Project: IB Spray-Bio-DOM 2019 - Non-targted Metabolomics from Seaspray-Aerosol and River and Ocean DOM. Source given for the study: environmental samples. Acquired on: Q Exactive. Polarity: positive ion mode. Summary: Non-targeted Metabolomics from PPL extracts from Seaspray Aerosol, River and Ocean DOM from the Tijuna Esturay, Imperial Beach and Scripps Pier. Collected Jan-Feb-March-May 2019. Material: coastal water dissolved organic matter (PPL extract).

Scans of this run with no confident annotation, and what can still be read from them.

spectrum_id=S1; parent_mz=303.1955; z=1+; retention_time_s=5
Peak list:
1) 81.070 | 3190 = C6H9+
2) 93.070 | 2759 = C7H9+
3) 95.086 | 4237 = C7H11+
4) 97.065 | 2036 = C6H9O+
5) 105.070 | 2528 = C8H9+
6) 107.086 | 2862 = C8H11+
7) 109.065 | 1840 = C7H9O+
8) 109.102 | 2172 = C8H13+
9) 119.086 | 2539 = C9H11+
10) 121.065 | 2533 = C8H9O+
11) 121.101 | 2414 = C9H13+
12) 133.101 | 2719
13) 135.081 | 1855 = C9H11O+
14) 143.086 | 1795 = C11H11+
15) 145.101 | 2478 = C11H13+
16) 147.117 | 2640 = C11H15+
17) 149.133 | 1752 = C11H17+
18) 157.101 | 1945 = C12H13+
19) 159.117 | 2339 = C12H15+
20) 169.101 | 1942 = C13H13+
21) 171.117 | 1925 = C13H15+
22) 177.055 | 2059 = C10H9O3+
23) 183.117 | 1980 = C14H15+
24) 197.132 | 2551 = C15H17+
25) 215.142 | 1984
26) 225.128 | 1767 = C16H17O+ loss of C3H10O2
27) 229.122 | 1978 = C15H17O2+ loss of C4H10O
28) 239.144 | 1904 = C17H19O+ loss of C2H8O2
29) 239.179 | 2494 = C18H23+ loss of CH2O2 + H2O
30) 257.154 | 6613 = C17H21O2+ loss of C2H6O
31) 257.190 | 3435 = C18H25O+ loss of CH2O2
32) 267.175 | 2956 = C19H23O+ loss of 2 H2O
33) 285.115 | 1922
34) 285.149 | 10000
35) 285.186 | 8306 = C19H25O2+ loss of H2O
36) 303.196 | 9422 = C19H27O3+ precursor
$$$$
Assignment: The ion is C19H27O3+. Estimated probability 0.99.

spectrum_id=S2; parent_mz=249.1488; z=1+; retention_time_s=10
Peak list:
1) 79.055 | 3028 = C6H7+
2) 81.070 | 4174 = C6H9+
3) 93.070 | 3382 = C7H9+
4) 95.086 | 5230 = C7H11+
5) 105.070 | 5382 = C8H9+
6) 107.086 | 4193 = C8H11+
7) 109.101 | 4025 = C8H13+
8) 119.086 | 5957 = C9H11+
9) 121.101 | 4745 = C9H13+
10) 131.086 | 3076 = C10H11+
11) 133.101 | 8075
12) 135.081 | 3016 = C9H11O+
13) 137.060 | 3104 = C8H9O2+
14) 143.086 | 3528 = C11H11+
15) 145.102 | 3556 = C11H13+
16) 147.081 | 3994 = C10H11O+
17) 147.117 | 5323 = C11H15+
18) 157.102 | 4689 = C12H13+ loss of C3H8O3
19) 159.117 | 3683 = C12H15+ loss of C3H6O3
20) 161.096 | 7236 = C11H13O+ loss of C4H8O2
21) 161.133 | 4146 = C12H17+ loss of C3H4O3
22) 171.117 | 3320 = C13H15+ loss of C2H6O3
23) 175.112 | 5230 = C12H15O+ loss of C3H6O2
24) 175.148 | 4034 = C13H19+ loss of C2H2O3
25) 185.133 | 4323 = C14H17+ loss of CH2O2 + H2O
26) 189.092 | 5388 = C12H13O2+ loss of C3H8O
27) 189.128 | 5130 = C13H17O+ loss of C2H4O2
28) 189.164 | 5674
29) 203.107 | 7186 = C13H15O2+ loss of C2H6O
30) 203.143 | 8205 = C14H19O+ loss of CH2O2
31) 203.179 | 2975
32) 231.066 | 5171
33) 231.101 | 7137
34) 231.138 | 8981 = C15H19O2+ loss of H2O
35) 231.175 | 9969
36) 249.149 | 10000 = C15H21O3+ precursor
$$$$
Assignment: Likely formula C15H20O3 ([M+H]+, ion C15H21O3+). Estimated probability 0.92.

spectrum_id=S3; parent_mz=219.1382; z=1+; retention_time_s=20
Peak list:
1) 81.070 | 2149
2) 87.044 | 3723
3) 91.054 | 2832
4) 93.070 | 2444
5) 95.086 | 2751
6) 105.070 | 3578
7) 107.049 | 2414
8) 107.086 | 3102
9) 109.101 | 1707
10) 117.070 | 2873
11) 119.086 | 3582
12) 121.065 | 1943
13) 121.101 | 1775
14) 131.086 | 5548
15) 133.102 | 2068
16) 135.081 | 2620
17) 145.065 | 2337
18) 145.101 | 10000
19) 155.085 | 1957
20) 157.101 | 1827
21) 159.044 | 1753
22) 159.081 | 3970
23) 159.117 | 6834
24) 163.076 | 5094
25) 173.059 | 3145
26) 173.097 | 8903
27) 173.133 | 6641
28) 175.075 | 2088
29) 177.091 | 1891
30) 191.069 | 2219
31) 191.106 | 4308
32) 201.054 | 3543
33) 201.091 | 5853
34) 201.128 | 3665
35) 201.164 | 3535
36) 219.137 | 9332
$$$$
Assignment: Precursor loses CH2O2 to 173.133, C2H6O to 173.097, C4H8 to 163.076, C2H4O2 to 159.117. Candidate ion formulas, none certain: C14H19O2+, score 0.89. If C14H19O2+: peaks explained: 201.128 C14H17O+, 191.106 C12H15O2+, 177.091 C11H13O2+, 175.075 C11H11O2+, 173.133 C13H17+, 173.097 C12H13O+, 163.076 C10H11O2+, 159.117 C12H15+, 159.081 C11H11O+, 157.101 C12H13+, 155.085 C12H11+, 145.101 C11H13+, 145.065 C10H9O+, 135.081 C9H11O+, 131.086 C10H11+, 121.101 C9H13+, 121.065 C8H9O+, 119.086 C9H11+, 117.070 C9H9+, 109.101 C8H13+, 107.086 C8H11+, 107.049 C7H7O+, 105.070 C8H9+, 95.086 C7H11+, 93.070 C7H9+, 91.054 C7H7+, 87.044 C4H7O2+, 81.070 C6H9+.

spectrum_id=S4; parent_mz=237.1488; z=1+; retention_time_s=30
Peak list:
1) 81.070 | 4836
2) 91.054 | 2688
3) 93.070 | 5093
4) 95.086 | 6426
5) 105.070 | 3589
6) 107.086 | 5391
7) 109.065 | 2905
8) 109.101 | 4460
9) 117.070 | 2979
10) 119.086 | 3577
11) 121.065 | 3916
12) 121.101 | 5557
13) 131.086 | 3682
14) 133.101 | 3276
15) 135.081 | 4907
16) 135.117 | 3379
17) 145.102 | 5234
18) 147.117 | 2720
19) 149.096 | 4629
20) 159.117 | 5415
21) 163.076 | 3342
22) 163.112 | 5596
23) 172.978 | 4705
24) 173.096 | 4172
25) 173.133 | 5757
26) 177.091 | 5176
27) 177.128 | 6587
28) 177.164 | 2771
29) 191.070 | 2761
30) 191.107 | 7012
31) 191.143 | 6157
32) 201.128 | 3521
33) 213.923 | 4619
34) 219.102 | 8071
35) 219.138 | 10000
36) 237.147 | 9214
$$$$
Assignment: Precursor loses H2O to 219.138, CH2O2 to 191.143, C2H6O to 191.107, C2H4O2 to 177.128. By mass alone: 173.133 C13H17+, 163.112 C11H15O+, 159.117 C12H15+, 149.096 C10H13O+, 147.117 C11H15+, 145.102 C11H13+, 135.117 C10H15+, 135.081 C9H11O+, 131.086 C10H11+, 121.101 C9H13+, 121.065 C8H9O+, 119.086 C9H11+, 117.070 C9H9+, 109.101 C8H13+, 109.065 C7H9O+, 107.086 C8H11+, 105.070 C8H9+, 95.086 C7H11+, 93.070 C7H9+, 91.054 C7H7+, 81.070 C6H9+.

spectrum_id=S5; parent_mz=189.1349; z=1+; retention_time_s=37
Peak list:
1) 79.054 | 439
2) 81.070 | 576
3) 83.086 | 735
4) 84.081 | 1547 = C5H10N+
5) 88.953 | 2502
6) 91.054 | 627
7) 93.070 | 553
8) 97.101 | 1471
9) 105.070 | 1141
10) 106.963 | 597
11) 107.086 | 728
12) 111.044 | 474
13) 112.087 | 784 = C5H10N3+ loss of C2H7NO2
14) 117.070 | 524
15) 119.086 | 800
16) 121.973 | 601
17) 124.974 | 581
18) 125.096 | 1130
19) 128.062 | 531
20) 130.086 | 10000 = C6H12NO2+ loss of CH5N3
21) 133.101 | 569
22) 143.085 | 1283
23) 144.113 | 504 = C6H14N3O+ loss of CH3NO
24) 145.101 | 649
25) 147.081 | 474
26) 147.117 | 439
27) 147.945 | 893
28) 147.990 | 751
29) 148.039 | 605
30) 148.076 | 3049
31) 161.097 | 1131
32) 171.045 | 447
33) 171.080 | 862
34) 171.118 | 857
35) 172.108 | 3257 = C7H14N3O2+ loss of NH3
36) 189.135 | 7524 = C7H17N4O2+ precursor
$$$$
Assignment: Likely formula C7H16N4O2 ([M+H]+, ion C7H17N4O2+). Estimated probability 0.87.
Chance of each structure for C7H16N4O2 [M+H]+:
- Homoarginine, N=C(N)NCCCCC(N)C(=O)O: 0.11
- 5-(diaminomethylideneamino)-2-(methylamino)pentanoic acid, CNC(CCCN=C(N)N)C(=O)O: 0.11
- other: 0.78

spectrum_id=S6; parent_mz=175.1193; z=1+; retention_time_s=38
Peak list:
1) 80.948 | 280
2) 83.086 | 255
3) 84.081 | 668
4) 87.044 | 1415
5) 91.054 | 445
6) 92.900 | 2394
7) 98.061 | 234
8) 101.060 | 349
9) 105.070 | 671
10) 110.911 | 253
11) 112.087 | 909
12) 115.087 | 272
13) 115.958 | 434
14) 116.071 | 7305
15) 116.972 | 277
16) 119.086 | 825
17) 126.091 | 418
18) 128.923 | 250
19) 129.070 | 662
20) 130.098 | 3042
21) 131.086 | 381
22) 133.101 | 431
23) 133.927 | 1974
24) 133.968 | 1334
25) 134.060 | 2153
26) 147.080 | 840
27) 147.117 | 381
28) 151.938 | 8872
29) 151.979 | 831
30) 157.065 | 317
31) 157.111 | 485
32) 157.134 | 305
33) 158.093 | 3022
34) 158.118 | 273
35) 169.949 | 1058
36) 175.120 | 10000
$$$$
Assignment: Likely formula C6H14N4O2 ([M+H]+, ion C6H15N4O2+).

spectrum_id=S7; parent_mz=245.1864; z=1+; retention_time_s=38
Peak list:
1) 80.948 | 402
2) 81.070 | 431 = C6H9+
3) 82.945 | 699
4) 84.081 | 1064 = C5H10N+
5) 86.060 | 762 = C4H8NO+
6) 93.070 | 511 = C7H9+
7) 95.086 | 507 = C7H11+
8) 105.070 | 364
9) 107.086 | 374
10) 109.101 | 318
11) 111.044 | 265
12) 114.091 | 10000 = C6H12NO+
13) 116.071 | 512 = C5H10NO2+
14) 121.101 | 570 = C9H13+
15) 126.012 | 534
16) 130.086 | 370
17) 131.086 | 393
18) 132.066 | 293
19) 135.117 | 365
20) 143.086 | 303
21) 145.101 | 442 = C11H13+
22) 151.073 | 325
23) 157.101 | 406
24) 158.118 | 2278 = C8H16NO2+ loss of C4H9NO
25) 163.111 | 339
26) 163.149 | 324
27) 171.117 | 333
28) 181.100 | 296
29) 185.096 | 447
30) 185.133 | 432
31) 199.112 | 653
32) 199.148 | 290
33) 226.891 | 465
34) 227.106 | 785
35) 227.144 | 449
36) 245.186 | 8770 = C12H25N2O3+ precursor
$$$$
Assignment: Best ion formula, uncertain: C12H25N2O3+. Estimated probability 0.58.

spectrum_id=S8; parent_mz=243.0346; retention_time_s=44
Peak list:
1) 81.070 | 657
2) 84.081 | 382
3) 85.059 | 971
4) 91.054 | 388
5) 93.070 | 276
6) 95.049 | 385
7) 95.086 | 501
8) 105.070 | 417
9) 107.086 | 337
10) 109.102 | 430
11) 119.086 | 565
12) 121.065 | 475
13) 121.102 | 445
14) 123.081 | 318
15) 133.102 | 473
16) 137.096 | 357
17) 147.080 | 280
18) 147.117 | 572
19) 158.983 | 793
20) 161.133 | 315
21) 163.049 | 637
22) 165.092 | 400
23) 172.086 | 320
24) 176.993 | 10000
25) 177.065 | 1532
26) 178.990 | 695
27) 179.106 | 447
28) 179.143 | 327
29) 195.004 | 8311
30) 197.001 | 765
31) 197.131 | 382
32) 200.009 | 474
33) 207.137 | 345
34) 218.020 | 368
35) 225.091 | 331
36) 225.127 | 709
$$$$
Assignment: Not annotated.

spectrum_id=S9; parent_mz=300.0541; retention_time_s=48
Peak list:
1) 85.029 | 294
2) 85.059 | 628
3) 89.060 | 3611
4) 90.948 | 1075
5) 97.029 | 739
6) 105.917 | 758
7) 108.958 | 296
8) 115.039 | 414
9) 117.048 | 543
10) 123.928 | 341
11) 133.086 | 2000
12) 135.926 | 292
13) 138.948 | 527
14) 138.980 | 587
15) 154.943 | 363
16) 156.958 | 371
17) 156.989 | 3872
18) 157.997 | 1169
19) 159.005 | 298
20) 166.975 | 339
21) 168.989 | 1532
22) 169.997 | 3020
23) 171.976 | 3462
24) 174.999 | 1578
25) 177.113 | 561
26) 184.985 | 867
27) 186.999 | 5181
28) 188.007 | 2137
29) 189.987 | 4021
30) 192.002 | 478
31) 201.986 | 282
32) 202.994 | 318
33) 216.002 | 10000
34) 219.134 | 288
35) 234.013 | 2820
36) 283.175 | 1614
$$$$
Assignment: By mass alone: 97.029 C5H5O2+, 89.060 C4H9O2+.

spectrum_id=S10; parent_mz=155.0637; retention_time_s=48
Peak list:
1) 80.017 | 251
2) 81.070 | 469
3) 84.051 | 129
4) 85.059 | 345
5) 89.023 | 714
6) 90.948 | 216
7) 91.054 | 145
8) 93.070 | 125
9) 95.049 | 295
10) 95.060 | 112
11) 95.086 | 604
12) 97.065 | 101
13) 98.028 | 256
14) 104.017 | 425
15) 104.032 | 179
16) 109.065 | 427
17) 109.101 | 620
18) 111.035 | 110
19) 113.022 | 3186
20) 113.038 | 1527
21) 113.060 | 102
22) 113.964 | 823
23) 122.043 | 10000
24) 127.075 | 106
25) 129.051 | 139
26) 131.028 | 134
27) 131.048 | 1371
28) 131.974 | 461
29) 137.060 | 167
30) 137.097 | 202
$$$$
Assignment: By mass alone: 95.086 C7H11+.

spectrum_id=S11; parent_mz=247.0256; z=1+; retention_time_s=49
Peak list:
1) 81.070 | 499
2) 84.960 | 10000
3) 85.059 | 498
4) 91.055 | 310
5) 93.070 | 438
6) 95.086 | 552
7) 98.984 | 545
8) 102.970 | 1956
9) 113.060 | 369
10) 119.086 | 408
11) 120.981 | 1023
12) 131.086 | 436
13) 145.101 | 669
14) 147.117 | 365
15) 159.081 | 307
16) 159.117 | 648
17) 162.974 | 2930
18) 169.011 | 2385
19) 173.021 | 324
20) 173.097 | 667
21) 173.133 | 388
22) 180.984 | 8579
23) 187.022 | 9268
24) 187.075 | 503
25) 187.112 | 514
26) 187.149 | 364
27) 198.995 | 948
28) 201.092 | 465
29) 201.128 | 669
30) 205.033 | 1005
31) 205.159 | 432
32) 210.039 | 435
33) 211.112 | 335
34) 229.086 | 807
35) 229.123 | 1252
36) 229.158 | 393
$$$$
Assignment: By mass alone: 95.086 C7H11+.

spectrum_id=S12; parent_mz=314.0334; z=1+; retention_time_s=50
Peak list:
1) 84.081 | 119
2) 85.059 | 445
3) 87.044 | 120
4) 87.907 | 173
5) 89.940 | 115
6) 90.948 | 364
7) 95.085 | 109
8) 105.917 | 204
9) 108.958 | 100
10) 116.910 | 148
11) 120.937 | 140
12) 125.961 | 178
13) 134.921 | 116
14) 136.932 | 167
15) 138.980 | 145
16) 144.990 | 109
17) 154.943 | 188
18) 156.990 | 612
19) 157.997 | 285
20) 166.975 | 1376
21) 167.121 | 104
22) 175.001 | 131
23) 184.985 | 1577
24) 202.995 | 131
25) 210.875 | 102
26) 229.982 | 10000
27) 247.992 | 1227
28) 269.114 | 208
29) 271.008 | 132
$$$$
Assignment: Likely inorganic or metal-containing ion. Estimated probability 0.80.

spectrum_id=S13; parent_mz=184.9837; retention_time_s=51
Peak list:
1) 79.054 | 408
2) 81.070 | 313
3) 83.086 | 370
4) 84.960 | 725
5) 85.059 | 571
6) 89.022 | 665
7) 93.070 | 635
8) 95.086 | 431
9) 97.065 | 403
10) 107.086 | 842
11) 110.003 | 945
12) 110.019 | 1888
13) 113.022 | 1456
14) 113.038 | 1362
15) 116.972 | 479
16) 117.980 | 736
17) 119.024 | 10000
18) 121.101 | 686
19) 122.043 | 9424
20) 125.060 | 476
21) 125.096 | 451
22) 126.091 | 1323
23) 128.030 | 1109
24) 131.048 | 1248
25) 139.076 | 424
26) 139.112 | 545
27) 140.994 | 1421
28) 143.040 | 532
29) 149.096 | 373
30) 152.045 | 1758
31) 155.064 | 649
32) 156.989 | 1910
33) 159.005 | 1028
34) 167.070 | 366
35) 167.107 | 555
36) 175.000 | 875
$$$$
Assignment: Precursor loses CO to 156.989, CO2 to 140.994.

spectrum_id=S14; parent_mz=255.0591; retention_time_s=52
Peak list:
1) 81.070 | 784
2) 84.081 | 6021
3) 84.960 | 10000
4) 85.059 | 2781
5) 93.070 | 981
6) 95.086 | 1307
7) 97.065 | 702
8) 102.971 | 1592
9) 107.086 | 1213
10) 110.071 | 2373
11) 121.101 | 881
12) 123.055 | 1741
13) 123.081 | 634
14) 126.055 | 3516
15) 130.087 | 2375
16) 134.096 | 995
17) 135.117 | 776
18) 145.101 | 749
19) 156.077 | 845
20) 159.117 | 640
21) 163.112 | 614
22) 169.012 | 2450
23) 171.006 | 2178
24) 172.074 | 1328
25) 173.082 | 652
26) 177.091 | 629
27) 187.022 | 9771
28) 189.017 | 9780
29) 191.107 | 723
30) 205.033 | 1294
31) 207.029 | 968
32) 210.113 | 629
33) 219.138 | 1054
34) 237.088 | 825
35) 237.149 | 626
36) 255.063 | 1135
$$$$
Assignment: By mass alone: 130.087 C6H12NO2+, 126.055 C6H8NO2+, 123.055 C6H7N2O+.

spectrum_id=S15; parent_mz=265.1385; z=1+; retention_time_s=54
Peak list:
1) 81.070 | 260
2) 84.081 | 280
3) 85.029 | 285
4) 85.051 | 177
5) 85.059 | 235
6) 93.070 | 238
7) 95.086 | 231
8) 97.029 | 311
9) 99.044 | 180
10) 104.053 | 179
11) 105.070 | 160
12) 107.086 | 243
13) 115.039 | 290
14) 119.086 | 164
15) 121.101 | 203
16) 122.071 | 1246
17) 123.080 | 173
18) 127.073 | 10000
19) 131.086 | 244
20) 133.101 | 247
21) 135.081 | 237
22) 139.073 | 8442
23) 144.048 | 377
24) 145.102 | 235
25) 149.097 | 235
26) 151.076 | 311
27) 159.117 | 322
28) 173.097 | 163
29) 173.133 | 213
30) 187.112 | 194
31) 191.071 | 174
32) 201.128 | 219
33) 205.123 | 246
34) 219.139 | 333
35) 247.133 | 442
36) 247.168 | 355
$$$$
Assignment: [M+H]+ of C7H12N12; best candidate, uncertain: Nc1nc(N)nc(NCNc2nc(N)nc(N)n2)n1. Estimated probability 0.69.
Chance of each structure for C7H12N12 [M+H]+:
- Nc1nc(N)nc(NCNc2nc(N)nc(N)n2)n1: 0.69
- other: 0.31

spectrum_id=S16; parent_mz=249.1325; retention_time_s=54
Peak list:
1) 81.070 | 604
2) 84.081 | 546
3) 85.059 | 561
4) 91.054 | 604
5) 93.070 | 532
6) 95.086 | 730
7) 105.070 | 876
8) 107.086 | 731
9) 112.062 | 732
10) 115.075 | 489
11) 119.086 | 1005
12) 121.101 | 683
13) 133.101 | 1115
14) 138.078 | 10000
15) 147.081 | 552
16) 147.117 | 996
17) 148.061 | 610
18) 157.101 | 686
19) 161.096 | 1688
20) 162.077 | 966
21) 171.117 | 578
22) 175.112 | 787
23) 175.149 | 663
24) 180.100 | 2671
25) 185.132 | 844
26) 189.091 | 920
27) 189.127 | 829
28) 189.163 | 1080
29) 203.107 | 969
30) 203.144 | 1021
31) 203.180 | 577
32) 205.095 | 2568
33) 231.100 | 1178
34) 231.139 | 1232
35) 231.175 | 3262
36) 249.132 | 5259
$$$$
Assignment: By mass alone: 171.117 C13H15+, 157.101 C12H13+, 147.117 C11H15+, 121.101 C9H13+, 119.086 C9H11+, 107.086 C8H11+, 105.070 C8H9+, 95.086 C7H11+, 93.070 C7H9+, 91.054 C7H7+, 84.081 C5H10N+, 81.070 C6H9+.
